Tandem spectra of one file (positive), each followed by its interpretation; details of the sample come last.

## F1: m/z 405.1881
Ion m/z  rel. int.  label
97.101  16  C7H13+
109.102  10  C8H13+
123.081  8  C8H11O+
125.097  11  C8H13O+
131.086  8  C10H11+
164.930  7
183.103  8  C10H15O3+
211.786  8
213.112  8  C11H17O4+
405.188  100  C20H30NaO7+ precursor
Annotation: C20H30NaO7+; most likely C20H30O7 as [M+Na]+. No structure assigned. Another ion of the same compound would help confirm this. Confidence 0.75. RT = 219 s

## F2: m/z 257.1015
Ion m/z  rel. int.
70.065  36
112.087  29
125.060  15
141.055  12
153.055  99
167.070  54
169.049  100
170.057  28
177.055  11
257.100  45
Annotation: Losses from the precursor: C5H8O4 to 125.060. By mass alone: 169.049 C8H9O4+, 153.055 C8H9O3+, 141.055 C7H9O3+, 125.060 C7H9O2+, 112.087 C5H10N3+, 70.065 C4H8N+. Often a marker: 70.065 (proline immonium); isomers are possible. RT = 29 s

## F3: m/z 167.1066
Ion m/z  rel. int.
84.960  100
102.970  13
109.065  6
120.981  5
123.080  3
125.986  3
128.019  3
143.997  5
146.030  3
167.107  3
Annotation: C10H15O2+; most likely C10H14O2 as [M+H]+. No structure assigned. Much of the strong signal is not assigned to this ion. RT = 45 s

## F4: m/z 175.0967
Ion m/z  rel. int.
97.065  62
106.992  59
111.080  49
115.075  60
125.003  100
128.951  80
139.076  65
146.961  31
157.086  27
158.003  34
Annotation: Losses from the precursor: H2O to 157.086, 2 H2O to 139.076, C2H4O2 to 115.075, CH2O2 + H2O to 111.080. By mass alone: 157.086 C8H13O3+, 115.075 C6H11O2+, 111.080 C7H11O+, 97.065 C6H9O+. RT = 30 s

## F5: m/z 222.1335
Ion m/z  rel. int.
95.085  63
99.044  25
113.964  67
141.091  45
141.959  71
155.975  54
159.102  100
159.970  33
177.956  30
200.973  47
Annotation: C9H20NO5+; most likely C9H16O5 as [M+NH4]+. No structure assigned. Much of the strong signal is not assigned to this ion. RT = 146 s

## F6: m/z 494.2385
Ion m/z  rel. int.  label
99.081  18  C6H11O+
151.039  20  C8H7O3+
211.076  13  C14H11O2+
223.075  19  C15H11O2+
237.091  21  C16H13O2+
251.106  12  C17H15O2+
279.138  100
280.141  29
297.148  75  C19H21O3+
298.152  23
Annotation: C25H36NO9+; most likely C25H32O9 as [M+NH4]+. No structure assigned. Confidence 0.95. RT = 191 s

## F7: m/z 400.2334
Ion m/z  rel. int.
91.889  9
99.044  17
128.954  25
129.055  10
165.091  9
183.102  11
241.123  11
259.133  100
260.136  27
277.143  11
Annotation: C20H34NO7+; most likely C20H30O7 as [M+NH4]+. No structure assigned. Much of the strong signal is not assigned to this ion. RT = 220 s

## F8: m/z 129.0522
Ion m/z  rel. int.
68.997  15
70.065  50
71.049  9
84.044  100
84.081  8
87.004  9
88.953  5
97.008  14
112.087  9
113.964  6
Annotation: By mass alone: 84.044 C4H6NO+. Often a marker: 84.044 (glutamate or glutamine fragment); isomers are possible. RT = 21 s

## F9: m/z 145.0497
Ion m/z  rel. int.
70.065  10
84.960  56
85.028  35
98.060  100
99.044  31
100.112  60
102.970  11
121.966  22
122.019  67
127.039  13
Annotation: Losses from the precursor: H2O to 127.039, CH2O2 to 99.044, C2H4O2 to 85.028. By mass alone: 127.039 C6H7O3+, 99.044 C5H7O2+, 85.028 C4H5O2+. RT = 29 s

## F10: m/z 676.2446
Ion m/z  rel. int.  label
85.028  3
151.039  100  C8H7O3+
152.042  11
153.055  5  C8H9O3+
169.050  15  C8H9O4+
185.081  18  C9H13O4+
275.091  3
295.081  9  C14H15O7+
313.092  7  C14H17O8+
558.397  2
Annotation: C29H42NO17+; most likely C29H38O17 as [M+NH4]+. No structure assigned. Class: Tannins. Confidence 0.88. RT = 162 s

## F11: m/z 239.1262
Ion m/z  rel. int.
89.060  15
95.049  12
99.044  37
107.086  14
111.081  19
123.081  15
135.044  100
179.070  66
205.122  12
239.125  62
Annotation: Tentative composition C11H20NaO4+. A better scan would help confirm this. RT = 153 s

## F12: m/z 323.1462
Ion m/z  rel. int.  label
93.070  4  C7H9+
95.049  4  C6H7O+
95.085  4  C7H11+
99.044  6  C5H7O2+
128.954  4
165.834  5
188.816  4
209.115  4  C10H18NaO3+
251.162  5  C13H24NaO3+ (loss of C2O3)
323.146  100  C15H24NaO6+ precursor
Annotation: Tentative composition C15H24NaO6+. A better scan would help confirm this. Confidence 0.77. RT = 201 s.
Structure candidates for C15H24O6 [M+Na]+, most likely first: C=CC(=O)OCCOCC(C)(C)COCCOC(=O)C=C (0.24); other (0.76)

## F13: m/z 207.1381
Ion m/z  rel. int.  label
84.960  36
95.086  23  C7H11+
107.086  13  C8H11+
123.081  17  C8H11O+ (loss of C5H8O)
125.986  10
143.997  12
149.096  100  C10H13O+ (loss of C3H6O)
150.099  12
184.970  15
207.138  41  C13H19O2+ precursor
Annotation: C13H19O2+; most likely C13H18O2 as [M+H]+. No structure assigned. Confidence 0.87. RT = 145 s.
Structure candidates for C13H18O2 [M+H]+, most likely first: 3,5,5-trimethyl-4-[(E)-3-oxobut-1-enyl]cyclohex-3-en-1-one, CC(=O)C=CC1=C(C)CC(=O)CC1(C)C (0.07); 4-Oxo-b-ionone, CC(=O)C=CC1=C(C)C(=O)CCC1(C)C (0.03); other (0.90)

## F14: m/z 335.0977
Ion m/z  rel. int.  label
58.066  26  C3H8N+
80.948  10
86.096  100  C5H12N+
87.100  6
90.977  6
97.065  5  C6H9O+
143.107  7
255.072  5  C12H16ClN2S+ (loss of C5H4O)
307.067  7  C15H16ClN2OS+ (loss of C2H4)
335.097  36  C17H20ClN2OS+ precursor
Annotation: [M+H]+ of C17H19ClN2OS; best candidate, uncertain: 8-chloro-10-[3-(dimethylamino)propyl]-3-phenothiazinol, CN(C)CCCN1c2ccc(O)cc2Sc2ccc(Cl)cc21. Class: Benzothiazines. Confidence 0.66. RT = 211 s.
Structure candidates for C17H19ClN2OS [M+H]+, most likely first: 8-chloro-10-[3-(dimethylamino)propyl]-3-phenothiazinol, CN(C)CCCN1c2ccc(O)cc2Sc2ccc(Cl)cc21 (0.66); CN(C)CCCN1c2ccccc2S(=O)c2ccc(Cl)cc21 (0.06); other (0.28)

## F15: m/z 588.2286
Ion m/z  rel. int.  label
155.070  6  C8H11O3+
167.070  6  C9H11O3+
168.074  2
181.050  100  C9H9O4+
182.053  12
193.086  4
199.060  8  C9H11O5+
211.097  11  C11H15O4+
325.092  6  C15H17O8+
343.103  4  C15H19O9+
Annotation: C26H38NO14+; most likely C26H34O14 as [M+NH4]+. No structure assigned. Confidence 0.72. RT = 157 s

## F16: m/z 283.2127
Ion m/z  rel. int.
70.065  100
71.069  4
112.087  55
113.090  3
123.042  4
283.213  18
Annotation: Candidate ion formulas, none certain: C14H27N4O2+ (score 0.67, explains 72%). If right, neutral C14H26N4O2, [M+H]+. If C14H27N4O2+: fragment formulas: 112.087 C5H10N3+, 70.065 C4H8N+. RT = 165 s

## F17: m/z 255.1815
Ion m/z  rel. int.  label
70.065  100  C4H8N+
71.069  6
89.060  9
91.889  3
112.087  60  C5H10N3+
113.090  4
133.086  4
233.011  14
239.149  4
255.181  24  C12H23N4O2+ precursor
Annotation: Tentative composition C12H23N4O2+. Confidence 0.64. RT = 124 s

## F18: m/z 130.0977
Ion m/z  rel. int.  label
60.056  3
70.065  100  C4H8N+ (loss of CH4N2O)
71.049  4  C4H7O+ (loss of CH5N3)
71.069  5
84.044  18  C4H6NO+ (loss of CH6N2)
84.081  9
97.008  3
112.087  21  C5H10N3+ (loss of H2O)
113.964  2
130.098  10  C5H12N3O+ precursor
Annotation: C5H12N3O+; most likely C5H11N3O as [M+H]+. No structure assigned. Confidence 0.85. RT = 19 s.
Structure candidates for C5H11N3O [M+H]+, most likely first: 4-guanidinobutanal, N=C(N)NCCCC=O (0.30); 2-hydroxypyrrolidine-1-carboximidamide, N=C(N)N1CCCC1O (0.15); other (0.55)

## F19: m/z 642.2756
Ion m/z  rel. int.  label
140.047  2
155.070  3
181.050  100  C9H9O4+
182.053  9
199.061  10  C9H11O5+
247.133  3
265.143  19  C15H21O4+
266.146  4
325.092  3
343.102  8  C15H19O9+
Annotation: [M+NH4]+ of C30H40O14; a weak lead is COc1cc(C(=O)OCC2OC(OC3CC4(C)COC(C)(C3)C4(O)C=CC(C)=CC(=O)O)C(O)C(O)C2O)cc(OC)c1O or something close to it. Confidence 0.57. RT = 190 s.
Structure candidates for C30H40O14 [M+NH4]+, most likely first: COc1cc(C(=O)OCC2OC(OC3CC4(C)COC(C)(C3)C4(O)C=CC(C)=CC(=O)O)C(O)C(O)C2O)cc(OC)c1O (0.57); other (0.43)

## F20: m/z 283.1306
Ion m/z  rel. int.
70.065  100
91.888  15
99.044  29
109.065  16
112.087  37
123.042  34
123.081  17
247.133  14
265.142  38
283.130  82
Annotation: By mass alone: 123.081 C8H11O+, 112.087 C5H10N3+, 109.065 C7H9O+, 99.044 C5H7O2+, 70.065 C4H8N+. Often a marker: 70.065 (proline immonium); isomers are possible. RT = 170 s

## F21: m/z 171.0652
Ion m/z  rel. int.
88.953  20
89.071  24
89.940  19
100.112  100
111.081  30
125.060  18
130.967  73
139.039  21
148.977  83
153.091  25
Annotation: C8H11O4+; most likely C8H10O4 as [M+H]+. No structure assigned. Much of the strong signal is not assigned to this ion. RT = 37 s

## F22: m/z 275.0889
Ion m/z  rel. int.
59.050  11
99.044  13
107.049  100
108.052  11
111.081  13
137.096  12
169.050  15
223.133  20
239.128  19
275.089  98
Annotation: Candidate ion formulas, none certain: C8H20O8P+ (score 0.40, explains 55%). By mass alone: 169.050 C8H9O4+, 137.096 C9H13O+, 111.081 C7H11O+, 107.049 C7H7O+, 99.044 C5H7O2+, 59.050 C3H7O+. RT = 187 s

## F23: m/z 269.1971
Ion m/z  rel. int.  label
70.065  100  C4H8N+
71.069  5
112.087  66  C5H10N3+
113.090  3
269.197  23  C13H25N4O2+ precursor
Annotation: Tentative composition C13H25N4O2+. Confidence 0.71. RT = 147 s

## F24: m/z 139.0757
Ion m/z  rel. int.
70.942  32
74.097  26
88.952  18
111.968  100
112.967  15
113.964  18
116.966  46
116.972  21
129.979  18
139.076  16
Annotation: Tentative composition C8H11O2+. The call may need more than this one scan. Much of the strong signal is not assigned to this ion. RT = 31 s

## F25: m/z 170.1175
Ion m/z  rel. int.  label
55.055  14  C4H7+
83.086  15  C6H11+ (loss of C3H5NO2)
89.071  17
100.112  100  C6H14N+ (loss of C3H2O2)
107.086  25  C8H11+ (loss of CH5NO2)
111.081  20  C7H11O+ (loss of C2H5NO)
125.096  29  C8H13O+ (loss of CH3NO)
130.967  21
142.147  18
148.977  29
Annotation: C9H16NO2+; most likely C9H15NO2 as [M+H]+. No structure assigned. Confidence 0.80. RT = 152 s

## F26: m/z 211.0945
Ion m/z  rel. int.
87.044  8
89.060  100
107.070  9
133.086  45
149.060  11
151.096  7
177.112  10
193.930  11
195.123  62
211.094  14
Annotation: By mass alone: 133.086 C6H13O3+, 107.070 C4H11O3+, 89.060 C4H9O2+, 87.044 C4H7O2+. Often a marker: 133.086 (polyethylene glycol unit), 89.060 (polyethylene glycol unit); isomers are possible. RT = 32 s

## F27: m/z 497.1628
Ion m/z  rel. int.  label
87.044  17  C4H7O2+
89.060  11  C4H9O2+
91.888  9
107.049  12  C7H7O+
108.053  7
169.047  9  C6H10NaO4+
213.073  12  C8H14NaO5+
255.084  12  C10H16NaO6+
357.116  11  C14H22NaO9+
497.163  100  C21H30NaO12+ precursor
Annotation: Tentative composition C21H30NaO12+. Confidence 0.85. RT = 182 s

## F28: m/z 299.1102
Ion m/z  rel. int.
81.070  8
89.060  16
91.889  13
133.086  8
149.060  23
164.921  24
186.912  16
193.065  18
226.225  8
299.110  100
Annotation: Tentative composition C12H20NaO7+. A better scan would help confirm this. RT = 218 s

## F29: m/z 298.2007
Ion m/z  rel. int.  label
91.888  11
99.044  13  C5H7O2+
109.065  28  C7H9O+
140.107  16  C8H14NO+
147.044  17  C9H7O2+
154.123  15  C9H16NO+
172.133  19  C9H18NO2+
222.149  10  C13H20NO2+ (loss of C3H8O2)
240.160  10  C13H22NO3+ (loss of C3H6O)
298.201  100  C16H28NO4+ precursor
Annotation: Tentative composition C16H28NO4+. Confidence 0.85. RT = 214 s

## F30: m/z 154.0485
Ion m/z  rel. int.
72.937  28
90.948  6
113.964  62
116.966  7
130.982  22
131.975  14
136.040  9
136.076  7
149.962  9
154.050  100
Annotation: C7H8NO3+; most likely C7H7NO3 as [M+H]+. No structure assigned. Much of the strong signal is not assigned to this ion. RT = 23 s

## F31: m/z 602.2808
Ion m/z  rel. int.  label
161.060  7  C10H9O2+
163.075  21  C10H11O2+
167.070  100  C9H11O3+
168.074  10
181.086  6  C10H13O3+
193.086  24  C11H13O3+
233.117  5  C14H17O3+
355.154  10
387.180  8
405.191  14  C22H29O7+
Annotation: [M+NH4]+ of C28H40O13; a weak lead is COc1cc(CC(CO)C(COC2OC(CO)C(O)C(O)C2O)Cc2cc(OC)c(O)c(OC)c2)cc(OC)c1O or something close to it. Confidence 0.51. RT = 166 s.
Structure candidates for C28H40O13 [M+NH4]+, most likely first: COc1cc(CC(CO)C(COC2OC(CO)C(O)C(O)C2O)Cc2cc(OC)c(O)c(OC)c2)cc(OC)c1O (0.23); COCC(Cc1cc(OC)c(O)c(OC)c1)C(COC1OC(CO)C(O)C(O)C1O)Cc1cc(O)c(O)c(OC)c1 (0.04); COc1cc(CC(CO)C(CO)Cc2cc(OC)c(OC3OC(CO)C(O)C(O)C3O)c(OC)c2)cc(OC)c1O (0.03); other (0.70)

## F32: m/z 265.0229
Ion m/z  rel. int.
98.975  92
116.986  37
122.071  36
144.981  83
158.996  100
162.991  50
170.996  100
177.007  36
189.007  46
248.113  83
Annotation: Reads as calcium adduct ion (CaC7H13O8+). Confidence 0.97. RT = 17 s

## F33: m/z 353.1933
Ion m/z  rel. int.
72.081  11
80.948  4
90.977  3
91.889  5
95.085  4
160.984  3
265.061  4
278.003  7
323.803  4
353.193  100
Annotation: [M+H]+ of C15H24N6O4, probably Valomaciclovir, CC(C)C(N)C(=O)OCCC(CO)Cn1cnc2c(=O)[nH]c(N)nc21. RT = 166 s

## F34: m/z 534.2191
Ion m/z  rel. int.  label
57.034  44  C3H5O+
85.028  8  C4H5O2+
91.888  3
97.028  4  C5H5O2+
103.039  9  C4H7O3+
109.029  2
127.039  14  C6H7O3+
145.050  5  C6H9O4+
211.097  100  C11H15O4+
212.100  13
Annotation: C23H36NO13+; most likely C23H32O13 as [M+NH4]+. No structure assigned. Confidence 0.89. RT = 177 s

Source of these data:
Organism or sample type: Homo sapiens
Instrument: Q Exactive
Study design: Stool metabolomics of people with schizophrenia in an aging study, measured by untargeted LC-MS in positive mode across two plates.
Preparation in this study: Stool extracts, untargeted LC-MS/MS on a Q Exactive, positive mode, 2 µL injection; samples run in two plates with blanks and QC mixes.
Method: positive mode, Q Exactive
Material: stool
Clinical group: schizophrenia
Title: Schizophrenia and aging study
